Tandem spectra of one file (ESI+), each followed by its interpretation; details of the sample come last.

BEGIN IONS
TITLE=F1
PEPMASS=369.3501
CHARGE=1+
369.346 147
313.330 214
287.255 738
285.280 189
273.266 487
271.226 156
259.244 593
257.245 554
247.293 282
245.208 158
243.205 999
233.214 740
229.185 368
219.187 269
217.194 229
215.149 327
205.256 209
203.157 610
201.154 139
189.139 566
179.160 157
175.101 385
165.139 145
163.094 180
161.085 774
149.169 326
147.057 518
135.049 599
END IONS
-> Ion formula C27H45+; adduct and structure open. A better scan would help confirm this. Much of the strong signal is not assigned to this ion. Retention 1646 s.

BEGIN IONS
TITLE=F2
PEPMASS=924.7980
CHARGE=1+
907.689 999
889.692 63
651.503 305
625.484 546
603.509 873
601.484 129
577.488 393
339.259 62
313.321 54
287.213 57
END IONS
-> Ion formula C59H106NO6+; adduct and structure open. A better scan would help confirm this. Much of the strong signal is not assigned to this ion. Retention 1648 s.

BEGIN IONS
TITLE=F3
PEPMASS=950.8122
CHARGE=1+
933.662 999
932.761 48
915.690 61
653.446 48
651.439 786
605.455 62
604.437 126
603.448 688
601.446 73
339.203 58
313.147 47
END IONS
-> Tentative composition C61H108NO6+. A better scan would help confirm this. Much of the strong signal is not assigned to this ion. Retention 1648 s.

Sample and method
Source: Homo sapiens
Acquired on: LTQ Velos ETD
Method: LC-MS/MS lipidomics positive mode
Material: blood plasma
Clinical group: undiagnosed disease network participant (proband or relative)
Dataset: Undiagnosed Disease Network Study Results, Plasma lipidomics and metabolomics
